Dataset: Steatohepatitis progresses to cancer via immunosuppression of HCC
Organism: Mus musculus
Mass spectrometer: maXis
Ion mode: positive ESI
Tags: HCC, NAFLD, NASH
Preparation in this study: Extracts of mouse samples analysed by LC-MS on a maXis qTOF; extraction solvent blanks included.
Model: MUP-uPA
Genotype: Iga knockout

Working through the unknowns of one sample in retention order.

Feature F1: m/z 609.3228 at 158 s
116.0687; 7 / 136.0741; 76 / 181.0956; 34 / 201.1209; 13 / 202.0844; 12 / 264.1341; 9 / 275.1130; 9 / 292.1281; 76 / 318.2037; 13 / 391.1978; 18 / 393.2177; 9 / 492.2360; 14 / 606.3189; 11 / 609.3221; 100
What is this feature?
C28H45N6O9+; most likely C28H44N6O9 as [M+H]+. No structure assigned. A better scan would help confirm this. (p = 0.92).
Peak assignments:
- 264.1341 C13H18N3O3+
- 292.1281 C14H18N3O4+
- 492.2360 C24H34N3O8+ (C4H11N3O lost)
- 609.3221 C28H45N6O9+ (precursor)
Possible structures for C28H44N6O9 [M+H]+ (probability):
- CC(C)C(NC(=O)C(NC(=O)C(NC(=O)C(CCC(N)=O)NC(=O)C(N)Cc1ccc(O)cc1)C(C)C)C(C)O)C(=O)O (in silico) (8%)
- CC(C)C(NC(=O)C(CCC(N)=O)NC(=O)C(N)Cc1ccc(O)cc1)C(=O)NC(C(=O)NC(C(=O)O)C(C)O)C(C)C (in silico) (3%)
- none of these (89%)

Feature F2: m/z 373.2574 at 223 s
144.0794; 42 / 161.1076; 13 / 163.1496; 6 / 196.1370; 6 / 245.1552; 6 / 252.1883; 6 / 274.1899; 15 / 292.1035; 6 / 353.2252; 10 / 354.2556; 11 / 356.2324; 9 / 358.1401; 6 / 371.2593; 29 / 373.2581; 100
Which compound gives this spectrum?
Mass differences fit NH3 to 356.2324. By mass alone: 163.1496 C12H19+.

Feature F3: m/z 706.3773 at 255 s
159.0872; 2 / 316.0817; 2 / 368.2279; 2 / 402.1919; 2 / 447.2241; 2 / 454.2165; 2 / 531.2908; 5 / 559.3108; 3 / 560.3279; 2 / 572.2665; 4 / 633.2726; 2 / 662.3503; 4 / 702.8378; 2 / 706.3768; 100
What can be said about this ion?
C36H53N5NaO8+; most likely C36H53N5O8 as [M+Na]+. No structure assigned. This ion alone may not settle the call. (p = 0.89).
Peak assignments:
- 159.0872 C5H11N4O2+
- 706.3768 C36H53N5NaO8+ (precursor)
